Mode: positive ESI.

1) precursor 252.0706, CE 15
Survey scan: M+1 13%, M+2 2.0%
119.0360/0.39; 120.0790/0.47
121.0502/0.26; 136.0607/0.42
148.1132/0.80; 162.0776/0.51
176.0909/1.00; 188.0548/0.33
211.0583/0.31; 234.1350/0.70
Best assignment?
Losses from the precursor: CH2O2 + H2O to 188.0548. Low-mass fragments fit 148.1132 C10H14N+. Retention time: 1.9 min.

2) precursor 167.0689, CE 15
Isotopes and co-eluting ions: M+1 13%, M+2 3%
103.0510/0.04; 110.9590/0.03
115.0528/0.05; 121.0642/1.00 <C8H9O+ (CH2O2 lost)>
122.0677/0.16; 122.0735/0.04
124.0828/0.03; 125.0598/0.03
141.0474/0.03
Identity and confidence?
Likely formula C9H10O3 ([M+H]+, ion C9H11O3+). A better scan would help confirm this. Estimated probability 0.90. Retention time: 4.9 min.
Ranked candidates for C9H10O3 [M+H]+: 6% 3-Methoxyphenylacetic acid, COc1cccc(CC(=O)O)c1; 5% 2-(4-hydroxyphenyl)propionic acid, CC(C(=O)O)c1ccc(O)cc1; 89% none of these

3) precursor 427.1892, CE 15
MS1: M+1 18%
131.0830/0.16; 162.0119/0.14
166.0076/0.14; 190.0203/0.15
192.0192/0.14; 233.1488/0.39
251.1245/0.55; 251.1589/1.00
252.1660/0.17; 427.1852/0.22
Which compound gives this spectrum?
Losses from the precursor: C6H8O6 to 251.1589. Tentative formulas, best first: C20H31N2O6S+ (score 0.25, explains 91%). Retention time: 3.1 min.

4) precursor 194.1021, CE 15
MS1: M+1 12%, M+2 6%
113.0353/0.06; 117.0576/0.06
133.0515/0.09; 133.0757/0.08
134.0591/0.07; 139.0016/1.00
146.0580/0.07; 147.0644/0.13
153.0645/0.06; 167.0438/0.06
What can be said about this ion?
Tentative composition C8H12N5O+. A better scan would help confirm this. Much of the strong signal is not assigned to this ion. Retention time: 1.8 min.

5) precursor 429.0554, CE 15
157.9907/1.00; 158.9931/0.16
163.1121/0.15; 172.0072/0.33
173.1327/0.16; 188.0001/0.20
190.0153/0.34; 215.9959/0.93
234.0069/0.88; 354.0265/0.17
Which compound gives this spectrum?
Low-mass fragments fit 173.1327 C13H17+. The spectrum may be mixed. Retention time: 2.9 min.

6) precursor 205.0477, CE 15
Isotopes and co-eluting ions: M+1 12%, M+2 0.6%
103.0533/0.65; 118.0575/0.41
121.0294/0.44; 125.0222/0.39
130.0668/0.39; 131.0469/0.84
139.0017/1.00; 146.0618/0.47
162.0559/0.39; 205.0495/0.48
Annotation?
Tentative composition C11H9O4+. This spectrum alone may not be enough to confirm it. Much of the strong signal is not assigned to this ion. Retention time: 1.7 min.

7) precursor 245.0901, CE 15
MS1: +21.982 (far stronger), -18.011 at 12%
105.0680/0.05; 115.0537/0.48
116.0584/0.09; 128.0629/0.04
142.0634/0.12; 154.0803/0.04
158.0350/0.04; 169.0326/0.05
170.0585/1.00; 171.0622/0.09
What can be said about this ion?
Tentative composition C13H13N2O3+. Another ion of the same compound would help confirm this. Retention time: 3.8 min.

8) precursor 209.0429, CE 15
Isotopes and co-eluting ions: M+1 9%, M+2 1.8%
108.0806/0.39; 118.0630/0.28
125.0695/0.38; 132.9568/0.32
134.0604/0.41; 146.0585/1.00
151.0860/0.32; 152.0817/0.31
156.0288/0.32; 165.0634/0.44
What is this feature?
Tentative composition C6H10KN4O2+. Another ion of the same compound would help confirm this. Much of the strong signal is not assigned to this ion. Retention time: 1.7 min.

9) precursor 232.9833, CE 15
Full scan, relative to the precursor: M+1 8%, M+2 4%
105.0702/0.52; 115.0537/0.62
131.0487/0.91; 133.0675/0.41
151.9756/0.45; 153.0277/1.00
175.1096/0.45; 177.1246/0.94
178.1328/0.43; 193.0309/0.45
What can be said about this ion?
Losses from the precursor: SO3 to 153.0277. Retention time: 2.8 min.

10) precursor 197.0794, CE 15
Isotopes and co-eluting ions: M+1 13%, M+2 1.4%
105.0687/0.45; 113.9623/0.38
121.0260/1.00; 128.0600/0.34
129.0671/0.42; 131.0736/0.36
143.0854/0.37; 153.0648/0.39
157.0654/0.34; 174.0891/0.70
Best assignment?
Low-mass fragments fit 143.0854 C11H11+. Retention time: 3.1 min.

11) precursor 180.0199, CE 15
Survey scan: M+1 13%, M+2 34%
126.0331/0.16; 127.0403/0.24
136.9934/0.05; 153.0669/0.04
155.0835/0.04; 162.0098/1.00 <C9H5ClN+ (H2O lost)>
163.0140/0.05; 164.0066/0.22
166.0674/0.05; 180.0214/0.16 <C9H7ClNO+ precursor>
Annotation?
Likely formula C9H6ClNO ([M+H]+, ion C9H7ClNO+). A better scan would help confirm this. Estimated probability 0.77. Retention time: 4.4 min.
Ranked candidates for C9H6ClNO [M+H]+: 36% 5-chloro-8-hydroxyquinoline, Oc1ccc(Cl)c2cccnc12; 7% 3-chloro-3H-quinolin-4-one, O=C1c2ccccc2N=CC1Cl; 6% N-(5-chloroinden-1-ylidene)hydroxylamine, ON=C1C=Cc2cc(Cl)ccc21; 51% none of these

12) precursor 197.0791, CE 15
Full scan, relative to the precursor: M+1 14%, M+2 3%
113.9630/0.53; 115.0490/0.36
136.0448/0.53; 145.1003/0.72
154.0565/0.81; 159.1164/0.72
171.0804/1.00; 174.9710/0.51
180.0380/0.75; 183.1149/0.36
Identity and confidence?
Composition C10H13O4+; not identified further. A better scan would help confirm this. Much of the strong signal is not assigned to this ion. Retention time: 4.6 min.

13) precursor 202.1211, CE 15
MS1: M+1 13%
130.0643/0.09 <C9H8N+ (C4H8O lost)>; 131.0711/0.04
144.0792/0.08; 145.0883/0.28
146.0952/0.09 <C10H12N+ (C3H4O lost)>; 159.0681/0.07
173.0827/0.04; 174.0900/1.00 <C11H12NO+ (C2H4 lost)>
175.0937/0.17; 202.1210/0.26 <C13H16NO+ precursor>
Annotation?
Tentatively 6-ethoxy-2,4-dimethylquinoline, CCOc1ccc2nc(C)cc(C)c2c1 (C13H15NO, [M+H]+). Estimated probability 0.66. Retention time: 3.2 min.
Ranked candidates for C13H15NO [M+H]+: 66% 6-ethoxy-2,4-dimethylquinoline, CCOc1ccc2nc(C)cc(C)c2c1; 34% none of these

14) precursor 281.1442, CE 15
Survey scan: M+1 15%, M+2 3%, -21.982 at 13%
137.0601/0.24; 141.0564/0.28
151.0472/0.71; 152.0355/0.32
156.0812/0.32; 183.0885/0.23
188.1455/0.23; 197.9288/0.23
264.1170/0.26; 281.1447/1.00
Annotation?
Losses from the precursor: NH3 to 264.1170. Retention time: 3.6 min.

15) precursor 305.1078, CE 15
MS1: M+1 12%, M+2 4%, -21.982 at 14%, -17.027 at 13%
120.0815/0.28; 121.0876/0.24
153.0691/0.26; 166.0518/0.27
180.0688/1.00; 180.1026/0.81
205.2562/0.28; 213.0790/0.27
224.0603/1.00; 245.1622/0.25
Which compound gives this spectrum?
Low-mass fragments fit 120.0815 C8H10N+. Often a marker: 120.0815 (phenylalanine immonium); isomers are possible. Tentative formulas, best first: C12H22N2O3PS+ (score 0.16, explains 71%). Retention time: 3.1 min.

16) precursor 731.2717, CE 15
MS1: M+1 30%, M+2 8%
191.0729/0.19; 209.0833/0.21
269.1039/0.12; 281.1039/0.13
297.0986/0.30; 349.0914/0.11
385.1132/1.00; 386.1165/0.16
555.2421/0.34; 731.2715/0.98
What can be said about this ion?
Losses from the precursor: C6H8O6 to 555.2421. Tentative formulas, best first: C28H47N2O20+ (score 0.78, explains 94%). The first would be C28H46N2O20 as [M+H]+. Under C28H47N2O20+: peaks explained: 385.1132 C17H21O10+, 349.0914 C17H17O8+, 297.0986 C14H17O7+, 281.1039 C14H17O6+, 269.1039 C13H17O6+. Retention time: 4.5 min.

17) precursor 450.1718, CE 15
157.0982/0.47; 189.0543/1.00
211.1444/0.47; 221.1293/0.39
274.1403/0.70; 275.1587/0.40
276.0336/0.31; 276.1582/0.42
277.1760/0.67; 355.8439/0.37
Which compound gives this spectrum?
Tentative composition C22H28NO9+. A better scan would help confirm this. Retention time: 5.3 min.

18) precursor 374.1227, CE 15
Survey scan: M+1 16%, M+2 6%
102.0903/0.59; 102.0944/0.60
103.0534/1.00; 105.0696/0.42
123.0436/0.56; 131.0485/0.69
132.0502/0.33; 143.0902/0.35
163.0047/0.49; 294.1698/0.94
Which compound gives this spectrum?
Tentative formulas, best first: C14H25NNaO7S+ (score 0.09, explains 77%). Retention time: 2.8 min.

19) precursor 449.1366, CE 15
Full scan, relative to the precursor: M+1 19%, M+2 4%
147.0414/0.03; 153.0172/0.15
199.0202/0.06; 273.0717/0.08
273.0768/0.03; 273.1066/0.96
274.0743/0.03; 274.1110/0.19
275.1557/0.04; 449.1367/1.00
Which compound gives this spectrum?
Losses from the precursor: C6H8O6 to 273.1066. Tentative formulas, best first: C21H25N2O7S+ (score 0.10, explains 91%). Retention time: 4.0 min.

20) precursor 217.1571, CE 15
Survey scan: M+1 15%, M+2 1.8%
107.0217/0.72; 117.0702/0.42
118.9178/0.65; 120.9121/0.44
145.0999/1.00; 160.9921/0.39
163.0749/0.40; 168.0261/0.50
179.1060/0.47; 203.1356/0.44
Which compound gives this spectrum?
Low-mass fragments fit 117.0702 C9H9+. Retention time: 5.5 min.

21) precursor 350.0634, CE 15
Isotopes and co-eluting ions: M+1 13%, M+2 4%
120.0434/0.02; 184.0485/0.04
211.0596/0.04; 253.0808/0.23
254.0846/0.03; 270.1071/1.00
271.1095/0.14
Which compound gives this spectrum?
Likely formula C12H11N7O4S ([M+H]+, ion C12H12N7O4S+). Retention time: 2.0 min.

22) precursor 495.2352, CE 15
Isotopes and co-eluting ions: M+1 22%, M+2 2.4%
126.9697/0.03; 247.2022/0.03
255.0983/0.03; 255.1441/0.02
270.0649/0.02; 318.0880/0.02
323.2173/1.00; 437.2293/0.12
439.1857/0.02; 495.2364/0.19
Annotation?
Tentative formulas, best first: C27H36NaO7+ (score 0.12, explains 92%). Retention time: 2.6 min.

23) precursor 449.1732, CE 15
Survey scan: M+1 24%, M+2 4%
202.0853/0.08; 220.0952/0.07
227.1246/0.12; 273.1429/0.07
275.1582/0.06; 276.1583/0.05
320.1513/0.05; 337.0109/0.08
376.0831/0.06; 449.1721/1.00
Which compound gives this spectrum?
Losses from the precursor: C6H8O6 to 273.1429. Retention time: 5.1 min.

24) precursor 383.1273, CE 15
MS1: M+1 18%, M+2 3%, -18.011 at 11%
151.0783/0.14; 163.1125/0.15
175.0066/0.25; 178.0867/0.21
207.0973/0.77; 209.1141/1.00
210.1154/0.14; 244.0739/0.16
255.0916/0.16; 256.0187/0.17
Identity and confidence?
Losses from the precursor: C6H8O6 to 207.0973. Tentative formulas, best first: C17H23N2O6S+ (score 0.29, explains 83%). Retention time: 3.3 min.

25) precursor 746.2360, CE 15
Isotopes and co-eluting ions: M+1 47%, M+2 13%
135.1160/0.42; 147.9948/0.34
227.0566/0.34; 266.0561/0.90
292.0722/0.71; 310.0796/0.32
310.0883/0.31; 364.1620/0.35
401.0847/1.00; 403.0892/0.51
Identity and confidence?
Tentative formulas, best first: C39H41NO12P+ (score 0.31, explains 100%). Retention time: 4.6 min.

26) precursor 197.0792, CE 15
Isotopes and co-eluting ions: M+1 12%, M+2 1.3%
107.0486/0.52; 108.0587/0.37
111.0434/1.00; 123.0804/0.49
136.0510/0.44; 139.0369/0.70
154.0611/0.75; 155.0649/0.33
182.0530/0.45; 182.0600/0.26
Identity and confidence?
Likely formula C10H12O4 ([M+H]+, ion C10H13O4+). Much of the strong signal is not assigned to this ion. Retention time: 4.3 min.

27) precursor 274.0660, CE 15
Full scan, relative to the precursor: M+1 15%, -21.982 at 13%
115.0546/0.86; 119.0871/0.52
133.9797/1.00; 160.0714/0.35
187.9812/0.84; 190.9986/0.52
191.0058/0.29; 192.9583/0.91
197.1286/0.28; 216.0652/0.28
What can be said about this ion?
Low-mass fragments fit 115.0546 C9H7+. Retention time: 2.5 min.

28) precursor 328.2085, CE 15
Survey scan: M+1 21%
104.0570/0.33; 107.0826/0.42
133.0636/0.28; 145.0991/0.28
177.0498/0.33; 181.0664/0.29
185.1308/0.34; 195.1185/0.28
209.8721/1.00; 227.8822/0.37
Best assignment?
Unknown. Retention time: 5.8 min.

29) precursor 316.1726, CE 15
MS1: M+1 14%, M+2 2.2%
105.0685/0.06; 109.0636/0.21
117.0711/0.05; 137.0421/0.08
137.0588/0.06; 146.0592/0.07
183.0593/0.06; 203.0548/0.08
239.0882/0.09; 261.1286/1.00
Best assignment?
Tentative composition C15H26NO6+. A better scan would help confirm this. Much of the strong signal is not assigned to this ion. Retention time: 2.1 min.

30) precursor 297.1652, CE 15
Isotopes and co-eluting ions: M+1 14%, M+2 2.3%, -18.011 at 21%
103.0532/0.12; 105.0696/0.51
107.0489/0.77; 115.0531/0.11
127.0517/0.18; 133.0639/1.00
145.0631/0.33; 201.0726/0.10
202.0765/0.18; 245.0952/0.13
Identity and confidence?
Tentative formulas, best first: C11H25N2O7+ (score 0.08, explains 56%). Retention time: 5.5 min.

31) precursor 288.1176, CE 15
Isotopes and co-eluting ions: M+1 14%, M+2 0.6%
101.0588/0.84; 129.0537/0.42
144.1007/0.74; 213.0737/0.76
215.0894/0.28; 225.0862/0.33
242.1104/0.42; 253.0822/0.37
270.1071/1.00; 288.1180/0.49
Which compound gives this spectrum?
Losses from the precursor: H2O to 270.1071, H2O + NH3 to 253.0822. Retention time: 1.8 min.

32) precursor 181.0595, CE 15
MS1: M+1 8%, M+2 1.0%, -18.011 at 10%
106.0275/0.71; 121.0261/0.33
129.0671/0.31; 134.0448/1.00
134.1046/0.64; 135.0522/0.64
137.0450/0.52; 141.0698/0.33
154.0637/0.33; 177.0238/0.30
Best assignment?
Tentative composition C8H9N2O3+. A better scan would help confirm this. Much of the strong signal is not assigned to this ion. Retention time: 2.2 min.

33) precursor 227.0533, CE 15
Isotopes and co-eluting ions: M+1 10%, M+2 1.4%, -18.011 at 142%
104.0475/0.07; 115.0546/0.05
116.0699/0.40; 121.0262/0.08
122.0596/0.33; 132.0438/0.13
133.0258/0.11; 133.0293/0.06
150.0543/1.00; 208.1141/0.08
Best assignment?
Low-mass fragments fit 115.0546 C9H7+. Retention time: 1.8 min.

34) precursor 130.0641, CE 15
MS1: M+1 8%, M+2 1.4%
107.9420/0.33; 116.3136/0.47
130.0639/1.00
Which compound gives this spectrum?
Composition C9H8N+; not identified further. A better scan would help confirm this. Retention time: 3.9 min.

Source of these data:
Mass spectrometer: Waters SYNAPT G2-S
